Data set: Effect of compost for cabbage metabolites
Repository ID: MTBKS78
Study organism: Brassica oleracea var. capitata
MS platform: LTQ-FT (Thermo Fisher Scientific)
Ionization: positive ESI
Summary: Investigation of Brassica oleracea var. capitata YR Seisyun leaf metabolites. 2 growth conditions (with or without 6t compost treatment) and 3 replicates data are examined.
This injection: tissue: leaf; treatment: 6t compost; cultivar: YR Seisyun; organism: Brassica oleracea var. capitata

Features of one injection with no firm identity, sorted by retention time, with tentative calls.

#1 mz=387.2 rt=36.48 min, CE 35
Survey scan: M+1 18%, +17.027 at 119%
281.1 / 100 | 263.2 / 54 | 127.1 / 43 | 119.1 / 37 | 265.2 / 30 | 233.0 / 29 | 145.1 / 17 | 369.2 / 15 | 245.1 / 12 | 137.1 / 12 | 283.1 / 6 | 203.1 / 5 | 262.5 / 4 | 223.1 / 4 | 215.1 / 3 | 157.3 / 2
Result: Ion formula probably C22H27O6+. The call may need more than this one scan.

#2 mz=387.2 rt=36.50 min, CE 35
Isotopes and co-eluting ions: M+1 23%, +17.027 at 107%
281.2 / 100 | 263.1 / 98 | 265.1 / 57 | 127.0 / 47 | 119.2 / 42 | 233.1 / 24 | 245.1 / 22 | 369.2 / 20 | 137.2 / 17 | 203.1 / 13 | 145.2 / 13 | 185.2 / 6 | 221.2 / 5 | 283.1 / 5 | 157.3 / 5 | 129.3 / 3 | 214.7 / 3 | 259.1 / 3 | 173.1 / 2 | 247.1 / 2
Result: Ion formula probably C22H27O6+. The call may need more than this one scan.

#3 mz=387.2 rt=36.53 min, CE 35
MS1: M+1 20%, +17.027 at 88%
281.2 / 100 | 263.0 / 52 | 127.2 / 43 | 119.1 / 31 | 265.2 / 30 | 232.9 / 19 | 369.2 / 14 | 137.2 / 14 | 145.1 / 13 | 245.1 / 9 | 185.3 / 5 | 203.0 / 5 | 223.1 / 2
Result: Ion formula probably C22H27O6+. The call may need more than this one scan.

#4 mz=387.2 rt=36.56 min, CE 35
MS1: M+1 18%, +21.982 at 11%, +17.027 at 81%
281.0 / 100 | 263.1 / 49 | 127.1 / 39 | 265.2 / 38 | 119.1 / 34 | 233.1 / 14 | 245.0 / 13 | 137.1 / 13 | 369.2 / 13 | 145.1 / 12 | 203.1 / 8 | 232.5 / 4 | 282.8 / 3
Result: Ion formula probably C22H27O6+. The call may need more than this one scan.

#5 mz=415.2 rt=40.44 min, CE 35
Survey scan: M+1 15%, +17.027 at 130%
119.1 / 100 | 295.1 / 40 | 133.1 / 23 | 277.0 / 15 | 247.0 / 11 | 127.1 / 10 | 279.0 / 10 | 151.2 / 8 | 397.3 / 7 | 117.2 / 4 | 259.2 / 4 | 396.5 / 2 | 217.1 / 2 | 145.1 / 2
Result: Ion formula probably C24H31O6+. The call may need more than this one scan.

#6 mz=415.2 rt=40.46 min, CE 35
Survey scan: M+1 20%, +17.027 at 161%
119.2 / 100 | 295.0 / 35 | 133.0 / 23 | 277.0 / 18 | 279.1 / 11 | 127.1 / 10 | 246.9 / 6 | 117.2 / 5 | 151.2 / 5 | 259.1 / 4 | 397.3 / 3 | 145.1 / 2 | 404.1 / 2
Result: Ion formula probably C24H31O6+. The call may need more than this one scan.

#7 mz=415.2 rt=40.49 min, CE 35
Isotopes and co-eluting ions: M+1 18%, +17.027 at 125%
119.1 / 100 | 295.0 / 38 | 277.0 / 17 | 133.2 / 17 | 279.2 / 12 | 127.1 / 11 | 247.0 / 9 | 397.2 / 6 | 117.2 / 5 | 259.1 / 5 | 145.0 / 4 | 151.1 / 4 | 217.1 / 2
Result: Ion formula probably C24H31O6+. The call may need more than this one scan.

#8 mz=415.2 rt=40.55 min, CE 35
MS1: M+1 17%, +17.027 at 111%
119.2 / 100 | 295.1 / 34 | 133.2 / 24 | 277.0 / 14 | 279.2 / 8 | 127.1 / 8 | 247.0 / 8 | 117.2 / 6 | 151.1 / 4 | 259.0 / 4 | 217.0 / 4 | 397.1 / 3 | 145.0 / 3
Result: Ion formula probably C24H31O6+. The call may need more than this one scan.

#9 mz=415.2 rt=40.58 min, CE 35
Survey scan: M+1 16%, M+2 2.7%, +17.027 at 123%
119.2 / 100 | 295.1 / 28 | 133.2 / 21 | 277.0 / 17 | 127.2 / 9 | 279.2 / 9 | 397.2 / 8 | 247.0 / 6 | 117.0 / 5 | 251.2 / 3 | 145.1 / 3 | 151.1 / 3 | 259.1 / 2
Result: Ion formula probably C24H31O6+. The call may need more than this one scan.

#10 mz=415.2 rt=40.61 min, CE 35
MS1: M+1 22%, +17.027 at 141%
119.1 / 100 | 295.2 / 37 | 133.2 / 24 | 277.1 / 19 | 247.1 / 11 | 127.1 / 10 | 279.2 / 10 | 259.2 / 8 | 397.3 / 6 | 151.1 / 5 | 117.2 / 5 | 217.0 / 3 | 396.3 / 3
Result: Ion formula probably C24H31O6+. The call may need more than this one scan.

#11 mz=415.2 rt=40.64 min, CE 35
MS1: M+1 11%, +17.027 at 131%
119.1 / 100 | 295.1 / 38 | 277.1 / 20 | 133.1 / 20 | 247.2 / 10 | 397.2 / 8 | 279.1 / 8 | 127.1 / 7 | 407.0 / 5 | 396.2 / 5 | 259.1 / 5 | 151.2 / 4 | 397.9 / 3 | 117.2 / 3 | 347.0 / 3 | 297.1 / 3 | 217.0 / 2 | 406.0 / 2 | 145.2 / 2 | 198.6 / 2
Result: Ion formula probably C24H31O6+. The call may need more than this one scan.

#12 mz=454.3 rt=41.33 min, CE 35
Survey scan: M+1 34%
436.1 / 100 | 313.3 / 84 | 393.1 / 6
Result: Ion formula probably C21H45NO7P+. The call may need more than this one scan.

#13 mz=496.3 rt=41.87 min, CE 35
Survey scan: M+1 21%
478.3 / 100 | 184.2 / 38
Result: Ion formula probably C24H51NO7P+. The call may need more than this one scan.

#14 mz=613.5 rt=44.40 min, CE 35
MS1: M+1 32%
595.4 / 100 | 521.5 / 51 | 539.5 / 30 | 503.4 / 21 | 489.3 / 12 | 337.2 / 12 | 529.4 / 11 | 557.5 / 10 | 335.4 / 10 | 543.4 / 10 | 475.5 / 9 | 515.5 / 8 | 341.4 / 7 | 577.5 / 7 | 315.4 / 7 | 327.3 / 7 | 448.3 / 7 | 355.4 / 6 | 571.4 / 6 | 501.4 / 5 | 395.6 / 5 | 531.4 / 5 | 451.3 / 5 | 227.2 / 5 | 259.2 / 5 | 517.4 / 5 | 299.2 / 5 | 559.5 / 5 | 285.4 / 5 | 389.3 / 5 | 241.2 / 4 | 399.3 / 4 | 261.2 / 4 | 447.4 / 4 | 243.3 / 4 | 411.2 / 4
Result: Ion formula probably C39H65O5+. The call may need more than this one scan.

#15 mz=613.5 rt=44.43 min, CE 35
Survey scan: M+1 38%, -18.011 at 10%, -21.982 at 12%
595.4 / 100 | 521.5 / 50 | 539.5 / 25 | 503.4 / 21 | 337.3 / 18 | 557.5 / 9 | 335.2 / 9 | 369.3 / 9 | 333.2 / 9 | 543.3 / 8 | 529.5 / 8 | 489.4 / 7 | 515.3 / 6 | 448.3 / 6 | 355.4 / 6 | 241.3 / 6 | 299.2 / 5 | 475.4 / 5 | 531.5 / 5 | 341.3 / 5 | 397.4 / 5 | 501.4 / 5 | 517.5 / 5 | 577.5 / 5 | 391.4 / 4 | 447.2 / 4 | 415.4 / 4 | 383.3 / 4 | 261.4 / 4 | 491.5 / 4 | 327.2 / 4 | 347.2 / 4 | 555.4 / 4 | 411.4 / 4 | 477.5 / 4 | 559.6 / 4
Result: Ion formula probably C39H65O5+. The call may need more than this one scan.

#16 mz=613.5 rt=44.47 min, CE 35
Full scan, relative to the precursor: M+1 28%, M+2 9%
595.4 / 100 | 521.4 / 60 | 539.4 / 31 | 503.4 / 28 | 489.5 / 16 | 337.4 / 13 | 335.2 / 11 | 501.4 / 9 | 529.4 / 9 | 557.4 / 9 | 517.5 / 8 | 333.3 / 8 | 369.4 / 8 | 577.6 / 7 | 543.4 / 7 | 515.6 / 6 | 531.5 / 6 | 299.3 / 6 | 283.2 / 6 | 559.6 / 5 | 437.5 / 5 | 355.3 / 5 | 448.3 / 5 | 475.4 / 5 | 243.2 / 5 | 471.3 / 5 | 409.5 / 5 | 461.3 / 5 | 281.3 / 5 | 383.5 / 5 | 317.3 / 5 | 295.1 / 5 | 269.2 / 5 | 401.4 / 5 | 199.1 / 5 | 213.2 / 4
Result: Ion formula probably C39H65O5+. The call may need more than this one scan.
